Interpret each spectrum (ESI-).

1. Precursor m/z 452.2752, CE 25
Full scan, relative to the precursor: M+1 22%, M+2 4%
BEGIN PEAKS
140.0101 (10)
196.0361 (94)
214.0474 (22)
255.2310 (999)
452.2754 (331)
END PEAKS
Likely the lipid LPE 16:0 (C21H44NO7P, [M-H]-). RT 128 s.
Fragment ions: 196.0361: C5H11NO5P-; 255.2310: C16H31O2-; 452.2754: precursor

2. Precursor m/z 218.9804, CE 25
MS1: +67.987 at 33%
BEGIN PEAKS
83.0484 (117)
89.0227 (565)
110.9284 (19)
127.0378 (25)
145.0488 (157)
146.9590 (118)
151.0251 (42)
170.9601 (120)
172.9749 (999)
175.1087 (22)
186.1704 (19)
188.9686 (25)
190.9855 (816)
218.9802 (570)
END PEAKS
Reads as inorganic or metal-containing ion. RT 118 s.

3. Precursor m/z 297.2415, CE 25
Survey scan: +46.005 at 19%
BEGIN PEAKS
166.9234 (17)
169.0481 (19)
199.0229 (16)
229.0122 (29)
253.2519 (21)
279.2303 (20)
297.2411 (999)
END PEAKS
Ion formula C18H33O3-; adduct and structure open. RT 108 s.

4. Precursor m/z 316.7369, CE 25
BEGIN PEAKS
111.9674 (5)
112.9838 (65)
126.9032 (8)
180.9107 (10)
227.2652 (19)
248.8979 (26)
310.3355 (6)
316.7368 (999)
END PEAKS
Reads as inorganic or metal-containing ion. RT 115 s.

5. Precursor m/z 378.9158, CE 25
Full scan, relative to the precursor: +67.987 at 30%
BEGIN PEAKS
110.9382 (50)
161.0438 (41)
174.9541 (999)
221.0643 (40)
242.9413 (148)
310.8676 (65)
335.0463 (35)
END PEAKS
Reads as inorganic or metal-containing ion. RT 117 s.

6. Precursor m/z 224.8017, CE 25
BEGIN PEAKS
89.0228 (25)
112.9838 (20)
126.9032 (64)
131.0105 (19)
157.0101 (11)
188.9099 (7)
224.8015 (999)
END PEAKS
Reads as inorganic or metal-containing ion. A better scan would help confirm this. RT 116 s.

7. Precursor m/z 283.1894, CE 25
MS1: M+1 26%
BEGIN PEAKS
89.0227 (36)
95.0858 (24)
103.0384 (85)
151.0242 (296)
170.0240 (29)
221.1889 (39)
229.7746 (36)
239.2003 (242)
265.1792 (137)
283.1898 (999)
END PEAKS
Likely formula C16H28O4 ([M-H]-, ion C16H27O4-). A better scan would help confirm this. RT 96 s.
Fragment ions: 95.0858: C7H11-; 103.0384: C4H7O3-; 221.1889: C15H25O-; 239.2003: C15H27O2-; 265.1792: C16H25O3-; 283.1898: precursor

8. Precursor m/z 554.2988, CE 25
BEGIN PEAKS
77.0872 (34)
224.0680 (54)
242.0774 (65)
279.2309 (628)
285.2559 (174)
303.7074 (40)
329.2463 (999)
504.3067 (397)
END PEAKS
Tentatively the lipid LPC 18:2 (C26H50NO7P, [M+Cl]-). RT 105 s.
Fragment ions: 279.2309: C18H31O2-; 285.2559: C21H33-

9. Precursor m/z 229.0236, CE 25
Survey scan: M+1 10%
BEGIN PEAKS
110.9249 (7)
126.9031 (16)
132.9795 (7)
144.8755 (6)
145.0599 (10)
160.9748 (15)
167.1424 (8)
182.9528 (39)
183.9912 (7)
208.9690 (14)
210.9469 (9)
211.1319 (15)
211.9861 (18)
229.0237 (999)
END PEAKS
Reads as inorganic or metal-containing ion. RT 114 s.

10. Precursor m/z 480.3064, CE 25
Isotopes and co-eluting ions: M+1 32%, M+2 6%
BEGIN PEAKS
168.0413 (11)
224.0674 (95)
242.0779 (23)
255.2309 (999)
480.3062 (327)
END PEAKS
Likely formula C23H48NO7P ([M-H]-, ion C23H47NO7P-). Class: Glycerophospholipids. RT 126 s.
Structure candidates for C23H48NO7P [M-H]-, most likely first: CCCCCCCCCCCCCCCC(=O)OCC(O)COP(=O)(O)OCCN(C)C 0.30; none of these 0.70
Fragment ions: 224.0674: C7H15NO5P-; 255.2309: C16H31O2-; 480.3062: precursor

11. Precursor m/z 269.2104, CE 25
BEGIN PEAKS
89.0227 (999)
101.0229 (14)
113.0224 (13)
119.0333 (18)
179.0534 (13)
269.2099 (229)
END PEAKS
Ion formula C16H29O3-; adduct and structure open. A better scan would help confirm this. Some main peaks are unassigned, so the spectrum may be mixed. The spectrum may be mixed. RT 113 s.

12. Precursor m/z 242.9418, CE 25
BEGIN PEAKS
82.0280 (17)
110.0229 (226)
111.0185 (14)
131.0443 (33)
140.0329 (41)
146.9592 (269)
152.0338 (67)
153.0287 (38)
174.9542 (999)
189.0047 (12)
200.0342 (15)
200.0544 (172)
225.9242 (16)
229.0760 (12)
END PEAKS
Reads as inorganic or metal-containing ion. The spectrum may be mixed. RT 115 s.

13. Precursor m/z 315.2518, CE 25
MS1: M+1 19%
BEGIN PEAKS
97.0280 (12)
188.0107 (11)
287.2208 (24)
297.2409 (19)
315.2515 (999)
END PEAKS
Likely formula C18H36O4 ([M-H]-, ion C18H35O4-). RT 130 s.
Structure candidates for C18H36O4 [M-H]-, most likely first: 9,10-Dihydroxystearic acid, CCCCCCCCC(O)C(O)CCCCCCCC(=O)O 0.32; 9,18-dihydroxyoctadecanoic acid, O=C(O)CCCCCCCC(O)CCCCCCCCCO 0.06; 10,18-dihydroxyoctadecanoic acid, O=C(O)CCCCCCCCC(O)CCCCCCCCO 0.05; none of these 0.57
Fragment ions: 97.0280: C5H5O2-; 287.2208: C16H31O4-; 297.2409: C18H33O3-; 315.2515: precursor

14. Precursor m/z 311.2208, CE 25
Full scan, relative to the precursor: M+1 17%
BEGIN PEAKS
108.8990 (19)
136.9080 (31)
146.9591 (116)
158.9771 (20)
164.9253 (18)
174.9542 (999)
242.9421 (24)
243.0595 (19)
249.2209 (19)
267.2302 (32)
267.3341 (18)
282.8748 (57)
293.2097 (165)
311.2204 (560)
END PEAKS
Ion formula probably C18H31O4-. Some main peaks are unassigned, so the spectrum may be mixed. RT 113 s.

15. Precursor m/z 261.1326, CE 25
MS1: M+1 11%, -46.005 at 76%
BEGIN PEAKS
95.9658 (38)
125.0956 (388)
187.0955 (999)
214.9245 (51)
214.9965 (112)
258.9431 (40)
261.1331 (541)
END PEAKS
Ion formula probably C12H21O6-. RT 119 s.
Fragment ions: 125.0956: C8H13O-; 187.0955: C9H15O4-; 261.1331: precursor

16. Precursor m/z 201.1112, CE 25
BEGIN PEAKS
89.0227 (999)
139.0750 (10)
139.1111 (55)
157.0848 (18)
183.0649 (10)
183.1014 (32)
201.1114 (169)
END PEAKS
Ion formula probably C10H17O4-. Some main peaks are unassigned, so the spectrum may be mixed. The spectrum may be mixed. RT 110 s.

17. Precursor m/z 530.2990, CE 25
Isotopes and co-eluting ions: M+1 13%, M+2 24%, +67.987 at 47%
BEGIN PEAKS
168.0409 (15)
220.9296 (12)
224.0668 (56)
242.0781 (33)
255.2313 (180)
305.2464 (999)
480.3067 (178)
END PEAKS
Likely the lipid LPC 16:0 (C24H50NO7P, [M+Cl]-). RT 120 s.
Fragment ions: 255.2313: C16H31O2-

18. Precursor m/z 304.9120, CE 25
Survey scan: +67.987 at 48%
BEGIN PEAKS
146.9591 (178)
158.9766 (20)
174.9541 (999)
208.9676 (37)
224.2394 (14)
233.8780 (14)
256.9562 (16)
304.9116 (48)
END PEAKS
Reads as inorganic or metal-containing ion. A better scan would help confirm this. RT 113 s.

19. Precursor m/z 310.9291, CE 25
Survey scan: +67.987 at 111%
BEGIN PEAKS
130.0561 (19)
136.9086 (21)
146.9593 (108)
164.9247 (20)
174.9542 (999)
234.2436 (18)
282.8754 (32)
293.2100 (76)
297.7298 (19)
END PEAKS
Reads as inorganic or metal-containing ion. RT 117 s.

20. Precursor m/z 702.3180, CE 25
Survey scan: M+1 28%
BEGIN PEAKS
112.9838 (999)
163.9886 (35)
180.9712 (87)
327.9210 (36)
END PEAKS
Ion formula probably C31H52F3NO11P-. This ion alone may not settle the call. RT 129 s.
Fragment ions: 180.9712: CH4F2O6P-

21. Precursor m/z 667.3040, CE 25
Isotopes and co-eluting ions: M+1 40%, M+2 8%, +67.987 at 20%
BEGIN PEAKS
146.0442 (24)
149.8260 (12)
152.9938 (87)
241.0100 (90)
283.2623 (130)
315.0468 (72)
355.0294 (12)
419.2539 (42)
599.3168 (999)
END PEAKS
Likely the lipid LPI 18:0 (C27H53O12P, [M-H+HCOONa]-). This ion alone may not settle the call. RT 135 s.
Fragment ions: 283.2623: C18H35O2-; 599.3168: C27H52O12P-

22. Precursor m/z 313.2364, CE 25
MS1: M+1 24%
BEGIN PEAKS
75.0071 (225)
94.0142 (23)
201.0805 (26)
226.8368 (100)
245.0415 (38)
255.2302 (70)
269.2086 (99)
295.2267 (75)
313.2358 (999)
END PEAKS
Ion formula C18H33O4-; adduct and structure open. A better scan would help confirm this. RT 117 s.

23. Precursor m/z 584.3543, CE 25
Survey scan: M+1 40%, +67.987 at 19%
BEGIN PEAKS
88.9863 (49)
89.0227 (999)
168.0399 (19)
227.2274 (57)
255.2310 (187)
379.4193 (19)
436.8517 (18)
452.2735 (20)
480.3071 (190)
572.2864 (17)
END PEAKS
Ion formula probably C27H55NO10P-. This ion alone may not settle the call. Some main peaks are unassigned, so the spectrum may be mixed. RT 127 s.

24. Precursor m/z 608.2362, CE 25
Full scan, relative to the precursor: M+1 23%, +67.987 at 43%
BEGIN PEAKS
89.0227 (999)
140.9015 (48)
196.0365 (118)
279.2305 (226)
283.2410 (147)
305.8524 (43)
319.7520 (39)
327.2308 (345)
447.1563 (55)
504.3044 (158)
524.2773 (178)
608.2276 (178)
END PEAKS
Formula candidates: C35H34N3O7- (score 0.34, explains 68%). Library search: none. RT 99 s.

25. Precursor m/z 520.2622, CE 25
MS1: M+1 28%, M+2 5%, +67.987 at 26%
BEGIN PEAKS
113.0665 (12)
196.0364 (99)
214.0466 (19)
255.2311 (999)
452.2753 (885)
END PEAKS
Tentatively the lipid LPE 16:0 (C21H44NO7P, [M-H+HCOONa]-). This ion alone may not settle the call. RT 133 s.
Fragment ions: 255.2311: C16H31O2-; 452.2753: C21H43NO7P-

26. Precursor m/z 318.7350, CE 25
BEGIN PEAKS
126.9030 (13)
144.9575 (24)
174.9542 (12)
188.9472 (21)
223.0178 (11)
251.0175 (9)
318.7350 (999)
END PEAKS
Reads as inorganic or metal-containing ion. RT 114 s.

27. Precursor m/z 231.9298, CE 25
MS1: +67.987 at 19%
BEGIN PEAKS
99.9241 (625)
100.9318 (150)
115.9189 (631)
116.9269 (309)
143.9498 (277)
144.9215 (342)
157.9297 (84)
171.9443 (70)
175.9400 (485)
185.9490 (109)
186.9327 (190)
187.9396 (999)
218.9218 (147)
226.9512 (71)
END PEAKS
Reads as inorganic or metal-containing ion. RT 120 s.

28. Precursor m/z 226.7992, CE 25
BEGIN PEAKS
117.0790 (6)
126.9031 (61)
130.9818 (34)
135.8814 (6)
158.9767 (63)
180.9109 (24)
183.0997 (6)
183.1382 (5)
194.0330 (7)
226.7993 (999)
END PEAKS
Reads as inorganic or metal-containing ion. RT 113 s.

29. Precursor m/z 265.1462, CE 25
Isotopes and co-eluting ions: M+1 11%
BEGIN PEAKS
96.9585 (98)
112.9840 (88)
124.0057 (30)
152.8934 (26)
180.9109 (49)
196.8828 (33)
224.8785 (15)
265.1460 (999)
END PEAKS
Reads as inorganic or metal-containing ion. RT 116 s.

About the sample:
Sample origin: Mus musculus
Acquired on: Thermo Q Exactive Plus Orbitrap
Preparation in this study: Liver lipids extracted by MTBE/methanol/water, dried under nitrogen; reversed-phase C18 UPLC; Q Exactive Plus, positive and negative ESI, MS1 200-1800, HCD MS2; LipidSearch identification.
Treatment: high-fat diet
Material: liver
Time: 16 weeks
Genotype: wild type
Method: negative mode, reversed phase C18
Dataset: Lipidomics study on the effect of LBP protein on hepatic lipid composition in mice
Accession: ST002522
